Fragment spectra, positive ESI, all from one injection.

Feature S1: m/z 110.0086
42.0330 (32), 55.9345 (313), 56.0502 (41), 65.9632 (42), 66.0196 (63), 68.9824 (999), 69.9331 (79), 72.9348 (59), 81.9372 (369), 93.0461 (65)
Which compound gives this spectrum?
Likely inorganic or metal-containing ion.

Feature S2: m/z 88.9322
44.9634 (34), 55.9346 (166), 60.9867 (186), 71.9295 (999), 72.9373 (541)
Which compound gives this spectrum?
Likely inorganic or metal-containing ion.

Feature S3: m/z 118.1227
42.0348 (52), 44.0501 (370, C2H6N+ loss of C4H10O), 45.0340 (218, C2H5O+ loss of C4H11N), 55.0538 (51, C4H7+ loss of C2H9NO), 57.0334 (184, C3H5O+ loss of C3H11N), 58.0652 (941, C3H8N+ loss of C3H8O), 59.0732 (999), 62.0242 (51), 67.9350 (43), 71.9296 (66), 72.0809 (269, C4H10N+ loss of C2H6O), 72.9364 (228), 73.9384 (48), 74.0962 (147, C4H12N+ loss of C2H4O), 89.9355 (63), 91.0544 (85), 100.1125 (171, C6H14N+ loss of H2O), 118.1218 (137, C6H16NO+ precursor)
Identity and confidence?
[M+H]+ of C6H15NO, probably N,N-Diethylethanolamine, CCN(CC)CCO. Likely class: Organonitrogen compounds.
Ranked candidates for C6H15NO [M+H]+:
- N,N-Diethylethanolamine, CCN(CC)CCO: 77%
- not listed: 23%

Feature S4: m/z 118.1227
44.0503 (277, C2H6N+ loss of C4H10O), 45.0342 (150, C2H5O+ loss of C4H11N), 46.0655 (67, C2H8N+ loss of C4H8O), 58.0656 (690, C3H8N+ loss of C3H8O), 59.0735 (999), 71.9300 (102), 72.0806 (155, C4H10N+ loss of C2H6O), 72.9372 (205), 73.9364 (56), 74.0969 (88, C4H12N+ loss of C2H4O), 85.9372 (49), 89.9338 (30), 91.0536 (72), 100.1121 (192, C6H14N+ loss of H2O), 118.1219 (110, C6H16NO+ precursor)
What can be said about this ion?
[M+H]+ of C6H15NO, probably N,N-Diethylethanolamine, CCN(CC)CCO. Likely class: Organonitrogen compounds.
Ranked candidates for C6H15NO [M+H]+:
- N,N-Diethylethanolamine, CCN(CC)CCO: 78%
- not listed: 22%

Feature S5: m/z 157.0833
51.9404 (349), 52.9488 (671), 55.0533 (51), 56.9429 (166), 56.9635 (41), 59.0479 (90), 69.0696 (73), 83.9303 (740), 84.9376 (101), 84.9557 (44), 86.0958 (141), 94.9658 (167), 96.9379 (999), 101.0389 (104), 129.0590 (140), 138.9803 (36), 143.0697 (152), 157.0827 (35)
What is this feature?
Likely inorganic or metal-containing ion.

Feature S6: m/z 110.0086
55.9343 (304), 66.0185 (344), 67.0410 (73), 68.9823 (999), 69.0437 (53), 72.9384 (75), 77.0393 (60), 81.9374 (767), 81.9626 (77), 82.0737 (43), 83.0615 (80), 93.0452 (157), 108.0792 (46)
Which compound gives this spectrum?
Likely inorganic or metal-containing ion.

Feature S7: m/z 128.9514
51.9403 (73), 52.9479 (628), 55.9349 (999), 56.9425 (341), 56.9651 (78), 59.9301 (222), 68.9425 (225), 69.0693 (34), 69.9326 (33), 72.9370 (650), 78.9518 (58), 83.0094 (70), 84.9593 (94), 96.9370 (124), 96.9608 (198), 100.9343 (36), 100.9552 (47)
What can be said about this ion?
Likely inorganic or metal-containing ion.

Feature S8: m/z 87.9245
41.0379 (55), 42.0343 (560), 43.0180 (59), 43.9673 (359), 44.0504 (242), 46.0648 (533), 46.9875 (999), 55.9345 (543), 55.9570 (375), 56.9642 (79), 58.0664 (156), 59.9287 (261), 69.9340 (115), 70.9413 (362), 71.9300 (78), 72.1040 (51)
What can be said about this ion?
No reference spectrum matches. Formula: undetermined. Neutral losses: CO to 59.9287.

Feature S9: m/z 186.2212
41.0387 (171, C3H5+), 57.0701 (429, C4H9+), 60.0813 (71, C3H10N+), 72.9373 (191), 74.0953 (139, C4H12N+), 93.0559 (93), 95.9481 (41), 98.9329 (96), 110.9047 (46), 113.9338 (80), 113.9624 (87), 128.1433 (180, C8H18N+ loss of C4H10), 130.0632 (96), 130.1585 (564, C8H20N+ loss of C4H8), 140.0001 (71), 143.9408 (24), 158.0811 (75), 186.2201 (999, C12H28N+ precursor)
Annotation?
Tentative composition C12H28N+. The call may need more than this one scan.

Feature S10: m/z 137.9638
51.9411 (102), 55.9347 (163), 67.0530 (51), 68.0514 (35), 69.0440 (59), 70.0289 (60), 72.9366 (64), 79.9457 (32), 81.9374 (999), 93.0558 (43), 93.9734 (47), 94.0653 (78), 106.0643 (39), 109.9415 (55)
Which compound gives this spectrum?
Likely inorganic or metal-containing ion.

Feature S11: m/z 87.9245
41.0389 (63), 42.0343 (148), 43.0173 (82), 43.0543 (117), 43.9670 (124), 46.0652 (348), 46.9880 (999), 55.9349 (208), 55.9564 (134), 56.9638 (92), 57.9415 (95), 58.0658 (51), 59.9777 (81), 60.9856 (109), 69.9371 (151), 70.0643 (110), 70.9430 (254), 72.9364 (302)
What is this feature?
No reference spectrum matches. Formula: undetermined.

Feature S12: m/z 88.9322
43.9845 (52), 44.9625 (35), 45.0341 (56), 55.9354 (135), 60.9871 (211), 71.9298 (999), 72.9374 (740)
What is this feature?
Likely inorganic or metal-containing ion.

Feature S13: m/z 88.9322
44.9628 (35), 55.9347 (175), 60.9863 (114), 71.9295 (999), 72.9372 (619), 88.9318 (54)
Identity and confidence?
Likely inorganic or metal-containing ion.

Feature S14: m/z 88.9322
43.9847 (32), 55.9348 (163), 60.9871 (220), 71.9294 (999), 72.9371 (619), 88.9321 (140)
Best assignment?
Likely inorganic or metal-containing ion.

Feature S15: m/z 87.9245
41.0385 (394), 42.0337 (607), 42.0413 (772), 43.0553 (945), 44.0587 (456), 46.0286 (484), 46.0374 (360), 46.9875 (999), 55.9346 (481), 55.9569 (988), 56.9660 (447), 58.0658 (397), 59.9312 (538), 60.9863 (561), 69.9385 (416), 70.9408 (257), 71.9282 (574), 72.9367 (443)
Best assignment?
Likely inorganic or metal-containing ion.

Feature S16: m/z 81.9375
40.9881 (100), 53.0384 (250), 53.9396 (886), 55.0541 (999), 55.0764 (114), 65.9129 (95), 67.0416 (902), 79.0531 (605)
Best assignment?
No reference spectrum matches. Formula: undetermined.

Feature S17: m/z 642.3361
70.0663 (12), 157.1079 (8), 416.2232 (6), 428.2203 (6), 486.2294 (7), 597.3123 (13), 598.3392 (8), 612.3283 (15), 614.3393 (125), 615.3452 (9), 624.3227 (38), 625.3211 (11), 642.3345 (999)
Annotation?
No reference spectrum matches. Formula candidates: C33H43F3N7O3+, score 0.49; C36H42F2N7O2+, score 0.49. Neutral losses: H2O to 624.3227, CO to 614.3393, CH3NO to 597.3123. Small ions: 157.1079 C6H13N4O+.

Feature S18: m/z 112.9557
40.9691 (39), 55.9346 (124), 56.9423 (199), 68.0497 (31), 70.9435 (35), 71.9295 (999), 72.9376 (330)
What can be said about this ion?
Likely inorganic or metal-containing ion.

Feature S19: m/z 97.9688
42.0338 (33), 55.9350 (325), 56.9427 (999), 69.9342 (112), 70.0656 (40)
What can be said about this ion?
Likely inorganic or metal-containing ion.

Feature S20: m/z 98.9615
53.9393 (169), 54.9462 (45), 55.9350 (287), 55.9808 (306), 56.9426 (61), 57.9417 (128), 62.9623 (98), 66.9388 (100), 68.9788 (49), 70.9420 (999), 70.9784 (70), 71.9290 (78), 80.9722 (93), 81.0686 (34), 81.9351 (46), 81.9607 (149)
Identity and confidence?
Likely inorganic or metal-containing ion.

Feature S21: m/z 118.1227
44.0503 (390, C2H6N+ loss of C4H10O), 45.0340 (217, C2H5O+ loss of C4H11N), 46.9877 (37), 58.0656 (668, C3H8N+ loss of C3H8O), 59.0733 (999), 67.9344 (44), 71.9301 (115), 72.0812 (327, C4H10N+ loss of C2H6O), 72.9370 (214), 74.0966 (174, C4H12N+ loss of C2H4O), 85.9382 (41), 100.1121 (296, C6H14N+ loss of H2O), 118.1229 (189, C6H16NO+ precursor)
What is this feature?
[M+H]+ of C6H15NO, probably N,N-Diethylethanolamine, CCN(CC)CCO. Likely class: Organonitrogen compounds.
Ranked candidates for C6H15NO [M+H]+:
- N,N-Diethylethanolamine, CCN(CC)CCO: 79%
- not listed: 21%

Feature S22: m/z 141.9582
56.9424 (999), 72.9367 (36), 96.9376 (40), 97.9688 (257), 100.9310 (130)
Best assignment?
Likely inorganic or metal-containing ion.

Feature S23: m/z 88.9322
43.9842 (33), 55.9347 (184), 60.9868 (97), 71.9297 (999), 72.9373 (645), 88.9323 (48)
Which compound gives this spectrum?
Likely inorganic or metal-containing ion.

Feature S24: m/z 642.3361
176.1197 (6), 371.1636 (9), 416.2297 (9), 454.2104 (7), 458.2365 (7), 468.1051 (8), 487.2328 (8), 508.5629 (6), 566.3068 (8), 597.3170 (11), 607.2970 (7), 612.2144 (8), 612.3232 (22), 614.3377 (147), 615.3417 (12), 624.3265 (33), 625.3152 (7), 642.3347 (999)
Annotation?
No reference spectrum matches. Formula candidates: C38H45FN3O5+, score 0.34. Neutral losses: CH2O to 612.3232.

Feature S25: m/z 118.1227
44.0500 (357, C2H6N+ loss of C4H10O), 45.0340 (170, C2H5O+ loss of C4H11N), 58.0656 (774, C3H8N+ loss of C3H8O), 59.0732 (999), 67.9350 (89), 71.9297 (58), 72.0812 (357, C4H10N+ loss of C2H6O), 72.9363 (83), 73.9371 (58), 74.0970 (73, C4H12N+ loss of C2H4O), 91.0540 (59), 100.1121 (190, C6H14N+ loss of H2O), 118.1225 (82, C6H16NO+ precursor)
Which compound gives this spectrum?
[M+H]+ of C6H15NO, probably N,N-Diethylethanolamine, CCN(CC)CCO. Likely class: Organonitrogen compounds.
Ranked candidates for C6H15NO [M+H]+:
- N,N-Diethylethanolamine, CCN(CC)CCO: 79%
- not listed: 21%

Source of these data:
Source: Homo sapiens
Instrument: 6545 Q-TOF LC/MS
Dataset: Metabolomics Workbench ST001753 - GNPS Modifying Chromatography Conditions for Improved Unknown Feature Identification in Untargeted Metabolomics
